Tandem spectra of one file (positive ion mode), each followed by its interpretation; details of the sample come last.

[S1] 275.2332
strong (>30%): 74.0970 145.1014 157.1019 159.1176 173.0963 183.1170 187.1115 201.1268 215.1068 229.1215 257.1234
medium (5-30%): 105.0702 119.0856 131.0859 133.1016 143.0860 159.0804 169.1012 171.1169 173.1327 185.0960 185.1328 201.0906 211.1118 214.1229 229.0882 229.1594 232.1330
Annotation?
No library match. No formula scored well. By mass alone: 74.0970 C4H12N+. Retention 289 s.

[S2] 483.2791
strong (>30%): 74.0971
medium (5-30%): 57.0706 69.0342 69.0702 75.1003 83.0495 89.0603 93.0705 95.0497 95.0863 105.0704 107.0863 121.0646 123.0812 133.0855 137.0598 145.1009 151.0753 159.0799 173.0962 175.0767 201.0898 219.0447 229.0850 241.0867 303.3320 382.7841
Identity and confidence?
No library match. No formula scored well. By mass alone: 123.0812 C8H11O+, 107.0863 C8H11+, 105.0704 C8H9+, 95.0863 C7H11+, 95.0497 C6H7O+, 93.0705 C7H9+, 89.0603 C4H9O2+, 83.0495 C5H7O+, 74.0971 C4H12N+, 69.0702 C5H9+, 69.0342 C4H5O+, 57.0706 C4H9+. Often a marker: 89.0603 (polyethylene glycol unit); isomers are possible. Retention 293 s.

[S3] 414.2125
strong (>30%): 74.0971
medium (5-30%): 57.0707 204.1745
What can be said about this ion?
Ion formula probably C20H32NO8+. This scan alone may not settle the call. (p = 0.79). Retention 293 s.
Fragment ions: 204.1745 C14H22N+; 57.0707 C4H9+

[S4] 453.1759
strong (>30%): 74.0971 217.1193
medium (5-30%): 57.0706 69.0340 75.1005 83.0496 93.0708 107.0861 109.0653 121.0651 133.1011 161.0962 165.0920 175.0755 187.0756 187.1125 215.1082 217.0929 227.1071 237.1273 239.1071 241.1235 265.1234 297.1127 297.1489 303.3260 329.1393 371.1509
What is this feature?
Ion formula probably C22H29O10+. This scan alone may not settle the call. Much of the strong signal is not assigned to this ion. Retention 294 s.

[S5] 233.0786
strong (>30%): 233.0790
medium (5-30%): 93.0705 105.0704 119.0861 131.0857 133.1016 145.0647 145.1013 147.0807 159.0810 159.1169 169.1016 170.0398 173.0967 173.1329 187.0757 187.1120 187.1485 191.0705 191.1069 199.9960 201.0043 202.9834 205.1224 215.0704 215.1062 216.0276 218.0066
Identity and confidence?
Ion formula probably C11H14NaO4+. Retention 296 s.

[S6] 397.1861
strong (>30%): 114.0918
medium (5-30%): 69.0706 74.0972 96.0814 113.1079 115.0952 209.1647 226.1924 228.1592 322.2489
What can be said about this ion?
Ion formula probably C20H29O8+. Another ion of the same compound would help confirm this. Much of the strong signal is not assigned to this ion. Retention 297 s.

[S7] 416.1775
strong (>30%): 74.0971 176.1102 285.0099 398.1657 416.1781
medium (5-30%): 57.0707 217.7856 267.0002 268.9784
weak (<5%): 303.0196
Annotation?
Likely siloxane background ion. (p = 0.95). Retention 301 s.

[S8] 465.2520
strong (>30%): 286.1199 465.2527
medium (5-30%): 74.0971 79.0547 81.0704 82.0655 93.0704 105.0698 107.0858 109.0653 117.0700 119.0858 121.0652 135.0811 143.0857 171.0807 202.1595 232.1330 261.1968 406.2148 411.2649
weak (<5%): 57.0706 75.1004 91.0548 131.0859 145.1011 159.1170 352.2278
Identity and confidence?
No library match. No formula scored well. By mass alone: 159.1170 C12H15+, 145.1011 C11H13+, 143.0857 C11H11+, 135.0811 C9H11O+, 131.0859 C10H11+, 121.0652 C8H9O+, 119.0858 C9H11+, 117.0700 C9H9+, 109.0653 C7H9O+, 107.0858 C8H11+, 105.0698 C8H9+, 93.0704 C7H9+, 91.0548 C7H7+, 82.0655 C5H8N+, 81.0704 C6H9+, 79.0547 C6H7+, 74.0971 C4H12N+, 57.0706 C4H9+. Often a marker: 91.0548 (benzyl or tropylium); isomers are possible. Retention 304 s.

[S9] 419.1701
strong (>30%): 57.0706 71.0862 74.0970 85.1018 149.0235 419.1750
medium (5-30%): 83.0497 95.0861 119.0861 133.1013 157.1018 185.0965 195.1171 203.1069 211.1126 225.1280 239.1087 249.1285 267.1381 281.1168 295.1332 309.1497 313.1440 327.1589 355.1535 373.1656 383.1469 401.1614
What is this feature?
Ion C22H27O8+, likely [M+H]+ of C22H26O8; structure open. (p = 0.78). Retention 305 s.
Fragment ions: 419.1750 C22H27O8+ precursor; 401.1614 C22H25O7+ loss of H2O; 373.1656 C21H25O6+ loss of CH2O2; 313.1440 C19H21O4+ loss of C3H6O4; 309.1497 C20H21O3+ loss of C2H6O5; 295.1332 C19H19O3+ loss of C3H8O5; 267.1381 C18H19O2+ loss of C4H8O6; 249.1285 C18H17O+ loss of C4H10O7; 225.1280 C16H17O+ loss of C6H10O7; 211.1126 C15H15O+; 203.1069 C13H15O2+; 195.1171 C15H15+; 185.0965 C13H13O+; 157.1018 C12H13+; 149.0235 C8H5O3+; 133.1013 C10H13+; 119.0861 C9H11+; 95.0861 C7H11+; 85.1018 C6H13+; 83.0497 C5H7O+; 71.0862 C5H11+; 57.0706 C4H9+

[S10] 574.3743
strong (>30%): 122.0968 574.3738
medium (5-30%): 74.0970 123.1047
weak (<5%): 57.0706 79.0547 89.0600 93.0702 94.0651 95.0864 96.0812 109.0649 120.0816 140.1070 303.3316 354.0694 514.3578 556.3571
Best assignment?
Ion formula probably C33H52NO7+. Another ion of the same compound would help confirm this. (p = 0.52). Retention 307 s.
Fragment ions: 574.3738 C33H52NO7+ precursor; 140.1070 C8H14NO+; 122.0968 C8H12N+; 120.0816 C8H10N+; 109.0649 C7H9O+; 96.0812 C6H10N+; 95.0864 C7H11+; 94.0651 C6H8N+; 93.0702 C7H9+; 79.0547 C6H7+; 74.0970 C4H12N+; 57.0706 C4H9+

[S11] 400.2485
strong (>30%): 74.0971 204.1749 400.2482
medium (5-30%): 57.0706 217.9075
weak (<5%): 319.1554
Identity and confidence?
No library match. Candidate ion formulas, none certain: C24H34NO4+, score 0.82. Top candidate: [M+H]+ of C24H33NO4. Under C24H34NO4+: main product ions: 204.1749 C14H22N+, 74.0971 C4H12N+, 57.0706 C4H9+. Retention 307 s.

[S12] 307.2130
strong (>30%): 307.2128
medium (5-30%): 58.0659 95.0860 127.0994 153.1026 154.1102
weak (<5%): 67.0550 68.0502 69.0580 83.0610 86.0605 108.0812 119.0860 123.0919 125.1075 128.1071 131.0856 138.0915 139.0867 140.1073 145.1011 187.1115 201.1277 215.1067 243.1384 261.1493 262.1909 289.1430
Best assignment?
The ion at 154.1102 would be the monomer if this is a proton-bound dimer. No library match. Candidate ion formulas, none certain: C16H27N4O2+, score 0.38. By mass alone: 153.1026 C8H13N2O+, 145.1011 C11H13+, 140.1073 C8H14NO+, 139.0867 C7H11N2O+, 138.0915 C8H12NO+, 131.0856 C10H11+, 128.1071 C7H14NO+, 125.1075 C7H13N2+, 123.0919 C7H11N2+, 119.0860 C9H11+, 108.0812 C7H10N+, 95.0860 C7H11+, 86.0605 C4H8NO+, 83.0610 C4H7N2+, 68.0502 C4H6N+, 58.0659 C3H8N+. Retention 309 s.

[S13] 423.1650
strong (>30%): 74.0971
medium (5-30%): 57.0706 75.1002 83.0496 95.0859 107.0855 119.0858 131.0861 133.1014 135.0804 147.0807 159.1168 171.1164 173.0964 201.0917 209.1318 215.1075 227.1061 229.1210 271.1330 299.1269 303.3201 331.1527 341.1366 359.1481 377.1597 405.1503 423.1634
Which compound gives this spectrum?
Ion formula probably C21H27O9+. (p = 0.83). Retention 311 s.
Fragment ions: 423.1634 C21H27O9+ precursor; 377.1597 C20H25O7+ loss of CH2O2; 271.1330 C17H19O3+ loss of C4H8O6; 215.1075 C14H15O2+; 201.0917 C13H13O2+; 173.0964 C12H13O+; 171.1164 C13H15+; 159.1168 C12H15+; 147.0807 C10H11O+; 135.0804 C9H11O+; 133.1014 C10H13+; 131.0861 C10H11+; 119.0858 C9H11+; 107.0855 C8H11+; 95.0859 C7H11+; 83.0496 C5H7O+; 57.0706 C4H9+

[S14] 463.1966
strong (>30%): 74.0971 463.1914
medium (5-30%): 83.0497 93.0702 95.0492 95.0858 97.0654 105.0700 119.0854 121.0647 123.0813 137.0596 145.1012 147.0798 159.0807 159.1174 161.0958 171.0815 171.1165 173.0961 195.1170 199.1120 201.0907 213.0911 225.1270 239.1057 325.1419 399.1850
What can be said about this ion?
Ion formula probably C24H31O9+. (p = 0.83). Retention 314 s.
Fragment ions: 213.0911 C14H13O2+; 201.0907 C13H13O2+; 199.1120 C14H15O+; 195.1170 C15H15+; 173.0961 C12H13O+; 171.1165 C13H15+; 171.0815 C12H11O+; 161.0958 C11H13O+; 159.1174 C12H15+; 159.0807 C11H11O+; 145.1012 C11H13+; 137.0596 C8H9O2+; 123.0813 C8H11O+; 121.0647 C8H9O+; 119.0854 C9H11+; 105.0700 C8H9+; 97.0654 C6H9O+; 95.0858 C7H11+; 95.0492 C6H7O+; 93.0702 C7H9+; 83.0497 C5H7O+

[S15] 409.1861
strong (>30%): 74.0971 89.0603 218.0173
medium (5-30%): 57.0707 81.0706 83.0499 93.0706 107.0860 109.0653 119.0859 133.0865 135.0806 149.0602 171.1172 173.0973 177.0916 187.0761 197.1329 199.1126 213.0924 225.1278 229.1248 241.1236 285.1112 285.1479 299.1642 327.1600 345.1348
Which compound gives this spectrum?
Ion formula probably C21H29O8+. (p = 0.70). Retention 316 s.
Fragment ions: 345.1348 C19H21O6+ loss of C2H8O2; 327.1600 C20H23O4+ loss of CH6O4; 299.1642 C19H23O3+ loss of C2H6O5; 241.1236 C16H17O2+ loss of C5H12O6; 225.1278 C16H17O+ loss of C5H12O7; 213.0924 C14H13O2+ loss of C7H16O6; 199.1126 C14H15O+; 197.1329 C15H17+; 187.0761 C12H11O2+; 177.0916 C11H13O2+; 173.0973 C12H13O+; 171.1172 C13H15+; 149.0602 C9H9O2+; 135.0806 C9H11O+; 133.0865 C6H13O3+; 119.0859 C9H11+; 109.0653 C7H9O+; 107.0860 C8H11+; 93.0706 C7H9+; 89.0603 C4H9O2+; 83.0499 C5H7O+; 81.0706 C6H9+; 57.0707 C4H9+

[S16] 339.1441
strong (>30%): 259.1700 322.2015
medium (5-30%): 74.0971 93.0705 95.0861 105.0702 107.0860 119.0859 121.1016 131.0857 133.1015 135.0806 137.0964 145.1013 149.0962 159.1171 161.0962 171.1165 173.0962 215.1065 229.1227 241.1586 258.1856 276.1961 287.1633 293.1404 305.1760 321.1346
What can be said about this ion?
Ion C17H23O7+, likely [M+H]+ of C17H22O7; structure open. (p = 0.91). Retention 317 s.
Fragment ions: 321.1346 C17H21O6+ loss of H2O; 229.1227 C15H17O2+ loss of C2H6O5; 215.1065 C14H15O2+ loss of C3H8O5; 173.0962 C12H13O+ loss of C5H10O6; 171.1165 C13H15+ loss of C4H8O7; 161.0962 C11H13O+ loss of C6H10O6; 159.1171 C12H15+ loss of C5H8O7; 149.0962 C10H13O+ loss of C7H10O6; 145.1013 C11H13+ loss of C6H10O7; 137.0964 C9H13O+; 135.0806 C9H11O+; 133.1015 C10H13+; 131.0857 C10H11+; 121.1016 C9H13+; 119.0859 C9H11+; 107.0860 C8H11+; 105.0702 C8H9+; 95.0861 C7H11+; 93.0705 C7H9+

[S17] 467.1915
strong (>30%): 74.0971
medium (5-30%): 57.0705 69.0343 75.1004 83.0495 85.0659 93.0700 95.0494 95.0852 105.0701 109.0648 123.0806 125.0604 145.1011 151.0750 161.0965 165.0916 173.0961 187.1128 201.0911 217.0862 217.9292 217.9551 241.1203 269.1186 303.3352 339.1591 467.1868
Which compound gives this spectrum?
Ion formula probably C23H31O10+. Much of the strong signal is not assigned to this ion. Retention 317 s.

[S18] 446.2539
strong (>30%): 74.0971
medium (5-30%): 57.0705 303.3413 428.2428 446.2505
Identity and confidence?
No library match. No formula scored well. By mass alone: 74.0971 C4H12N+, 57.0705 C4H9+. Retention 318 s.

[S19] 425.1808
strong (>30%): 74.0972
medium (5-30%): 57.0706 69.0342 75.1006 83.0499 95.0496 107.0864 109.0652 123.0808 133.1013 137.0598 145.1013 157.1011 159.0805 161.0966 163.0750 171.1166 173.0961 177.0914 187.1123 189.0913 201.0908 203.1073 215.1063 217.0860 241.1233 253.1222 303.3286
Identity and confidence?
Ion formula probably C21H29O9+. Much of the strong signal is not assigned to this ion. Retention 318 s.

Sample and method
Source given for the study: environmental samples
Instrument: Q Exactive HF
Preparation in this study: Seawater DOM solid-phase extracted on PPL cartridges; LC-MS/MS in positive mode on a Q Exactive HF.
Run details: setting: incubation experiment E1; method: LC-MS/MS positive mode, Q Exactive HF; material: seawater dissolved organic matter; extract: PPL solid-phase extraction
Title: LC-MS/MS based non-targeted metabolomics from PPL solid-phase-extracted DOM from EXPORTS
